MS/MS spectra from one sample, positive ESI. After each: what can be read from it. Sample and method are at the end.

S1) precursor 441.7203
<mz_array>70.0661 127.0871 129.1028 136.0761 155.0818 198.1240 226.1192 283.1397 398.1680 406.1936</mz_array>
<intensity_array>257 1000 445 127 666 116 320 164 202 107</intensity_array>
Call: Small ions: 70.0661 C4H8N+. Commonly read as 70.0661 (proline immonium), though other structures fit. Elutes at 0.5 min.

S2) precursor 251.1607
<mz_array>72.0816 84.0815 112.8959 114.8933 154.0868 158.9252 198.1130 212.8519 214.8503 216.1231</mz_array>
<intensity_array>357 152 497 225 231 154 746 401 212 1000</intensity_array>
<assignment>"C4H10N+" "C5H10N+" "" "" "C8H12NO2+" "" "C10H16NO3+" "" "" "C10H18NO4+"</assignment>
Call: C10H23N2O5+; most likely C10H22N2O5 as [M+H]+. No structure assigned. A better scan would help confirm this. Estimated probability 0.92. Elutes at 0.2 min.
Structure candidates for C10H22N2O5 [M+H]+, most likely first: NCCCCNCC(=O)C(O)C(O)C(O)CO (in silico): 9%; NCCCCNCC1(O)OCC(O)C(O)C1O (in silico): 6%; NCCCCNC(C=O)C(O)C(O)C(O)CO (in silico): 3%; not listed: 82%

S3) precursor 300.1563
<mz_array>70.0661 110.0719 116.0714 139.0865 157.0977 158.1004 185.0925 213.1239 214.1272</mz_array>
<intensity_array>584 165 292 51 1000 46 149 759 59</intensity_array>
<assignment>"C4H8N+" "C5H8N3+" "C5H10NO2+" "C7H11N2O+" "C7H13N2O2+" "" "C8H13N2O3+" "C10H17N2O3+" ""</assignment>
Call: [M+H]+ of C13H21N3O5; probably Ser-Pro-Pro, NC(CO)C(=O)N1CCCC1C(=O)N1CCCC1C(=O)O or a near isomer. Estimated probability 0.77. Elutes at 0.5 min.
Structure candidates for C13H21N3O5 [M+H]+, most likely first: Ser-Pro-Pro, NC(CO)C(=O)N1CCCC1C(=O)N1CCCC1C(=O)O: 77%; not listed: 23%

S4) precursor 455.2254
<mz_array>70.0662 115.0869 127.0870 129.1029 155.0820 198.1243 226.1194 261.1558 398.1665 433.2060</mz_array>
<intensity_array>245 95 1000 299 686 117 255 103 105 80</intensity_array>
<assignment>"C4H8N+" "C5H11N2O+" "C6H11N2O+" "C6H13N2O+" "C7H11N2O2+" "C9H16N3O2+" "C10H16N3O3+" "C10H21N4O4+" "C16H24N5O7+" ""</assignment>
Call: Tentative composition C19H31N6O7+. Estimated probability 0.69. Elutes at 0.5 min.

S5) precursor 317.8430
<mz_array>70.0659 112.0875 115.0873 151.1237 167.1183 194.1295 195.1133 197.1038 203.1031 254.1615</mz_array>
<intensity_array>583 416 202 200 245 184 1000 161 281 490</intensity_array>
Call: Small ions: 115.0873 C5H11N2O+, 70.0659 C4H8N+. Commonly read as 70.0659 (proline immonium), though other structures fit. Elutes at 0.6 min.

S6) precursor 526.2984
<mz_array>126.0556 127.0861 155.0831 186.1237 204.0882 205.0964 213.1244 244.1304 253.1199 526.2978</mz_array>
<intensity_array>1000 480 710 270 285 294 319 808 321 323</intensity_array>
<assignment>"C6H8NO2+" "" "C7H11N2O2+" "C8H16N3O2+" "" "" "C10H17N2O3+" "" "" "precursor"</assignment>
Call: C23H40N7O7+; most likely C23H39N7O7 as [M+H]+. No structure assigned. Estimated probability 0.83. Elutes at 0.8 min.
Structure candidates for C23H39N7O7 [M+H]+, most likely first: NCCCCC(N)C(=O)NCC(=O)N1CCCC1C(=O)N1CCCC1C(=O)NC(CCC(N)=O)C(=O)O (in silico): 11%; NCCCCC(NC(=O)C1CCCN1C(=O)CN)C(=O)N1CCCC1C(=O)NC(CCC(N)=O)C(=O)O (in silico): 5%; NCCCCC(NC(=O)CN)C(=O)N1CCCC1C(=O)N1CCCC1C(=O)NC(CCC(N)=O)C(=O)O (in silico): 3%; not listed: 81%

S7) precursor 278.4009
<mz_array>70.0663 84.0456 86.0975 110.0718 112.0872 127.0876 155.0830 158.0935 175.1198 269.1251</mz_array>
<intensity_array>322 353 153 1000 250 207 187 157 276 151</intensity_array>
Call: Small ions: 70.0663 C4H8N+. Commonly read as 70.0663 (proline immonium), though other structures fit. Elutes at 0.7 min.

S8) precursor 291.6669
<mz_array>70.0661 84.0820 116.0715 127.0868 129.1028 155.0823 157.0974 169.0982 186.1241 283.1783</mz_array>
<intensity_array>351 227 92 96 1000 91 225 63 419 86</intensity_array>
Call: Small ions: 84.0820 C5H10N+, 70.0661 C4H8N+. Commonly read as 84.0820 (lysine or pipecolate immonium), 70.0661 (proline immonium), though other structures fit. Elutes at 1.0 min.

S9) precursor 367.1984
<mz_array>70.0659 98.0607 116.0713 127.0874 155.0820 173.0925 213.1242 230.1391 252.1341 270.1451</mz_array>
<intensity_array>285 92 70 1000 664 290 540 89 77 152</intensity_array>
<assignment>"C4H8N+" "C5H8NO+" "C5H10NO2+" "C6H11N2O+" "C7H11N2O2+" "C7H13N2O3+" "C10H17N2O3+" "C11H20NO4+" "C12H18N3O3+" "C12H20N3O4+"</assignment>
Call: [M+H]+ of C17H26N4O5; a weak lead is NCC(=O)N1CCCC1C(=O)N1CCCC1C(=O)N1CCCC1C(=O)O or something close to it. Estimated probability 0.63. Elutes at 0.6 min.
Structure candidates for C17H26N4O5 [M+H]+, most likely first: NCC(=O)N1CCCC1C(=O)N1CCCC1C(=O)N1CCCC1C(=O)O: 63%; not listed: 37%

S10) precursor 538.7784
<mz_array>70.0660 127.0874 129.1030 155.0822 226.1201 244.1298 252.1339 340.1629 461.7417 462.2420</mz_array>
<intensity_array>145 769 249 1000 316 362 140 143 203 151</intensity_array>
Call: Small ions: 70.0660 C4H8N+. Elutes at 0.9 min.

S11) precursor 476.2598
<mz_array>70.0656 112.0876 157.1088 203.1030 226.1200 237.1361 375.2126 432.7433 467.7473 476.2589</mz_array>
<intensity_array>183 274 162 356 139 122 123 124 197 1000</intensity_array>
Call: Small ions: 70.0656 C4H8N+. Commonly read as 70.0656 (proline immonium), though other structures fit. Elutes at 0.6 min.

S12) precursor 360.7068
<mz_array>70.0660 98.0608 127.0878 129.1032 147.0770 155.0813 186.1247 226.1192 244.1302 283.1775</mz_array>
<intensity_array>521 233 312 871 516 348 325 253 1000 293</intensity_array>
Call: Small ions: 147.0770 C5H11N2O3+, 127.0878 C6H11N2O+, 70.0660 C4H8N+. Commonly read as 70.0660 (proline immonium), though other structures fit. Elutes at 0.9 min.

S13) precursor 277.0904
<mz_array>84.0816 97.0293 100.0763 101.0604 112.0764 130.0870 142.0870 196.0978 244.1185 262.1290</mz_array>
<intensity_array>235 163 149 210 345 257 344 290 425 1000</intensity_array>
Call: Small ions: 97.0293 C5H5O2+, 84.0816 C5H10N+. Commonly read as 84.0816 (lysine or pipecolate immonium), though other structures fit. Elutes at 0.3 min.

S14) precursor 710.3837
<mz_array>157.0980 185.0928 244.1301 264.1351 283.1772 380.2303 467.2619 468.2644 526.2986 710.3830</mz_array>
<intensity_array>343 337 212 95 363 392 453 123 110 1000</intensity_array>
<assignment>"C7H13N2O2+" "C8H13N2O3+" "" "C13H18N3O3+" "" "" "" "" "" "precursor"</assignment>
Call: C31H52N9O10+; most likely C31H51N9O10 as [M+H]+. No structure assigned. Estimated probability 0.87. Elutes at 0.7 min.
Structure candidates for C31H51N9O10 [M+H]+, most likely first: NCCCCC(NC(=O)CNC(=O)C1CCCN1C(=O)C1CCCN1C(=O)C(N)CO)C(=O)N1CCCC1C(=O)NC(CCC(N)=O)C(=O)O (in silico): 19%; not listed: 81%

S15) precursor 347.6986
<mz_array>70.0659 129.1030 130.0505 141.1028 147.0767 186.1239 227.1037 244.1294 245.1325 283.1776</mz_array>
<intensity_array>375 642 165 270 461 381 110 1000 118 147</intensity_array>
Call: Small ions: 147.0767 C5H11N2O3+, 130.0505 C5H8NO3+, 70.0659 C4H8N+. Commonly read as 70.0659 (proline immonium), though other structures fit. Elutes at 0.7 min.

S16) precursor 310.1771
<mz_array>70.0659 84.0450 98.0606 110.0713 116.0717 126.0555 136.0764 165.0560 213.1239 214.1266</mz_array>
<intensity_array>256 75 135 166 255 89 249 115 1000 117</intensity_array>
<assignment>"C4H8N+" "C4H6NO+" "C5H8NO+" "C5H8N3+" "C5H10NO2+" "C6H8NO2+" "C8H10NO+" "C9H9O3+" "C10H17N2O3+" ""</assignment>
Call: [M+H]+ of C15H23N3O4; probably Pro-Pro-Pro, O=C(O)C1CCCN1C(=O)C1CCCN1C(=O)C1CCCN1 or a near isomer. Likely class: Polypeptides. Estimated probability 0.70. Elutes at 0.7 min.
Structure candidates for C15H23N3O4 [M+H]+, most likely first: Pro-Pro-Pro, O=C(O)C1CCCN1C(=O)C1CCCN1C(=O)C1CCCN1: 70%; not listed: 30%

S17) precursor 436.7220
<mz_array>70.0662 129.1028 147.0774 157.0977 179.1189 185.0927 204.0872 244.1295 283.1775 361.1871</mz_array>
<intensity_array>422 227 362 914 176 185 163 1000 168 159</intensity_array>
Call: Small ions: 70.0662 C4H8N+. Commonly read as 70.0662 (proline immonium), though other structures fit. Elutes at 0.8 min.

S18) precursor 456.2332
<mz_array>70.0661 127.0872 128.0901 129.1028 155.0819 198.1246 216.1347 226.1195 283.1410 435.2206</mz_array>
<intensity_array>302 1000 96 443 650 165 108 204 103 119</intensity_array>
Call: Small ions: 70.0661 C4H8N+. Commonly read as 70.0661 (proline immonium), though other structures fit. Ranked ion formulas (unconfirmed): C25H34N3O3S+ 0.34. Elutes at 0.5 min.

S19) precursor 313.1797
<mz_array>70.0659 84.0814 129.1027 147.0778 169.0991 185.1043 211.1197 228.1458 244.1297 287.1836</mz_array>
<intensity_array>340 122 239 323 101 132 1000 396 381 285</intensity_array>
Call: Small ions: 84.0814 C5H10N+, 70.0659 C4H8N+. Commonly read as 70.0659 (proline immonium), though other structures fit. Elutes at 0.9 min.

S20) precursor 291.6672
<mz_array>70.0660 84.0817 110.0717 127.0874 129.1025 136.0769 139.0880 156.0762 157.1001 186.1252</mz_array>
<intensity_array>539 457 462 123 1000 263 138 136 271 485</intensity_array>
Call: Small ions: 84.0817 C5H10N+, 70.0660 C4H8N+. Commonly read as 84.0817 (lysine or pipecolate immonium), 70.0660 (proline immonium), though other structures fit. Elutes at 0.9 min.

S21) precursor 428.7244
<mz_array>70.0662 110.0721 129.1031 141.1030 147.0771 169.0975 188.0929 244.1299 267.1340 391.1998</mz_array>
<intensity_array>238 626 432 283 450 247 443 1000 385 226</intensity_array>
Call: Small ions: 70.0662 C4H8N+. Commonly read as 70.0662 (proline immonium), though other structures fit. Elutes at 0.9 min.

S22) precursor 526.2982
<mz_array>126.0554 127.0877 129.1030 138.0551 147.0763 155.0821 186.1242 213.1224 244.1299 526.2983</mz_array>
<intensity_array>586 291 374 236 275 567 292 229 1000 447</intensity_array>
<assignment>"C6H8NO2+" "C6H11N2O+" "C6H13N2O+" "C7H8NO2+" "C5H11N2O3+" "C7H11N2O2+" "C8H16N3O2+" "C8H15N5O2+•" "" "precursor"</assignment>
Call: C23H40N7O7+; most likely C23H39N7O7 as [M+H]+. No structure assigned. Likely class: Polypeptides. Estimated probability 0.84. Elutes at 0.8 min.
Structure candidates for C23H39N7O7 [M+H]+, most likely first: NCCCCC(N)C(=O)NCC(=O)N1CCCC1C(=O)N1CCCC1C(=O)NC(CCC(N)=O)C(=O)O (in silico): 11%; NCCCCC(NC(=O)C1CCCN1C(=O)CN)C(=O)N1CCCC1C(=O)NC(CCC(N)=O)C(=O)O (in silico): 5%; NCCCCC(NC(=O)CN)C(=O)N1CCCC1C(=O)N1CCCC1C(=O)NC(CCC(N)=O)C(=O)O (in silico): 3%; not listed: 81%

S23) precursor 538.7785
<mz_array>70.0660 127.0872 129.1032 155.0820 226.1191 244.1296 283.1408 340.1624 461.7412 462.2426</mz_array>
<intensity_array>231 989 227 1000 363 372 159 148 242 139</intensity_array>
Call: Small ions: 70.0660 C4H8N+. Commonly read as 70.0660 (proline immonium), though other structures fit. Elutes at 0.9 min.

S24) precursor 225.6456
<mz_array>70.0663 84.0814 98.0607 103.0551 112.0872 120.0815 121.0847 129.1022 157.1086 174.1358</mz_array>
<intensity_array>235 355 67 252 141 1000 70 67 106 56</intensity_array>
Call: No confident match or formula. Elutes at 0.5 min.

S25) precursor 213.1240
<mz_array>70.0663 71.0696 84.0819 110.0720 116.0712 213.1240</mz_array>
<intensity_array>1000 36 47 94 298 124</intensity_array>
<assignment>"C4H8N+" "" "C5H10N+" "" "C5H10NO2+" "precursor"</assignment>
Call: [M+H]+ of C10H16N2O3; a weak lead is Pro-Pro, O=C(O)C1CCCN1C(=O)C1CCCN1 or something close to it. Likely class: Carboxylic acids and derivatives. Estimated probability 0.68. Elutes at 0.4 min.
Structure candidates for C10H16N2O3 [M+H]+, most likely first: Pro-Pro, O=C(O)C1CCCN1C(=O)C1CCCN1: 68%; not listed: 32%

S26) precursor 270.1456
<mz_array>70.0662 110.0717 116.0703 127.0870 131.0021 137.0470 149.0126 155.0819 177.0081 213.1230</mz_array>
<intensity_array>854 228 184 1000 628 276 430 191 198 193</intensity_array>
<assignment>"C4H8N+" "C5H8N3+" "C5H10NO2+" "C6H11N2O+" "" "C7H7NO2+•" "" "C7H11N2O2+" "" "C10H17N2O3+"</assignment>
Call: [M+H]+ of C12H19N3O4; probably Gly-Pro-Pro, NCC(=O)N1CCCC1C(=O)N1CCCC1C(=O)O or a near isomer. Estimated probability 0.73. Elutes at 0.6 min.
Structure candidates for C12H19N3O4 [M+H]+, most likely first: Gly-Pro-Pro, NCC(=O)N1CCCC1C(=O)N1CCCC1C(=O)O: 73%; not listed: 27%

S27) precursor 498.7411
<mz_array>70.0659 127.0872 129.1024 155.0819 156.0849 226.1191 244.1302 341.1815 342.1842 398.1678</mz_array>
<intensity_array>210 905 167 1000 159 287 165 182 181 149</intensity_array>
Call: Small ions: 70.0659 C4H8N+. Commonly read as 70.0659 (proline immonium), though other structures fit. Elutes at 0.6 min.

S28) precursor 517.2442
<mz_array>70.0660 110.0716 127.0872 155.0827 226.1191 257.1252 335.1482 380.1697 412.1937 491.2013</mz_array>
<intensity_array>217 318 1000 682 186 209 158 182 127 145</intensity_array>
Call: Small ions: 70.0660 C4H8N+. Commonly read as 70.0660 (proline immonium), though other structures fit. Elutes at 0.6 min.

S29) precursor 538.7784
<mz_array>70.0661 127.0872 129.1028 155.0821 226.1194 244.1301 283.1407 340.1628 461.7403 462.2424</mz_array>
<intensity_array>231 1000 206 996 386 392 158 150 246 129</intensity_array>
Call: Small ions: 70.0661 C4H8N+. Commonly read as 70.0661 (proline immonium), though other structures fit. Elutes at 1.0 min.

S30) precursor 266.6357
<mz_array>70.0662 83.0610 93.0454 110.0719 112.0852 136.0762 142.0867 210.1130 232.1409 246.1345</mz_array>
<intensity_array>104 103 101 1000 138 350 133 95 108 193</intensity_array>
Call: No confident match or formula. Elutes at 0.4 min.

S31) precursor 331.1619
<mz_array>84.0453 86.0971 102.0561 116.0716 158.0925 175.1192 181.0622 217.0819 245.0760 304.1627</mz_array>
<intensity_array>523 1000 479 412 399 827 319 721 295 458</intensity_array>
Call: Small ions: 116.0716 C5H10NO2+, 102.0561 C4H8NO2+, 86.0971 C5H12N+, 84.0453 C4H6NO+. Commonly read as 86.0971 (leucine or isoleucine immonium), 84.0453 (glutamate or glutamine fragment), though other structures fit. Elutes at 0.8 min.

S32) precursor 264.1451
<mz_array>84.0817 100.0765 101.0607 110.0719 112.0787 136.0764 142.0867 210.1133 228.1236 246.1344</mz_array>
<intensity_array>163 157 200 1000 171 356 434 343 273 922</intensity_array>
<assignment>"C5H10N+" "C5H10NO+" "C5H9O2+" "" "" "C8H10NO+" "C7H12NO2+" "C11H16NO3+" "C11H18NO4+" "C11H20NO5+"</assignment>
Call: Tentative composition C11H22NO6+. Estimated probability 0.69. Elutes at 0.4 min.

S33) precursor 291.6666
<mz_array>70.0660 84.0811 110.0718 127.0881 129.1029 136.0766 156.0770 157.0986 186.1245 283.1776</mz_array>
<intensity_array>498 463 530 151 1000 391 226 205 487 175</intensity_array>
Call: Small ions: 84.0811 C5H10N+, 70.0660 C4H8N+. Commonly read as 84.0811 (lysine or pipecolate immonium), 70.0660 (proline immonium), though other structures fit. Elutes at 0.9 min.

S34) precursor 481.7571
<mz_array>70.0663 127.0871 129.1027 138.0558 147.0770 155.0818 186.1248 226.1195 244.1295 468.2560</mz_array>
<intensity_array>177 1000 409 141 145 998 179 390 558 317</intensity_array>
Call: Small ions: 70.0663 C4H8N+. Commonly read as 70.0663 (proline immonium), though other structures fit. Elutes at 1.0 min.

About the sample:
Source: Homo sapiens
Instrument: maXis
Preparation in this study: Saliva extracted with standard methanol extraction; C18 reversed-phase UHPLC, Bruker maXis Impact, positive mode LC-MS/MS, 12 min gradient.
Extract: methanol
Time: time point 4
Material: saliva
Study: SEED - Saliva Metabolomics
Repository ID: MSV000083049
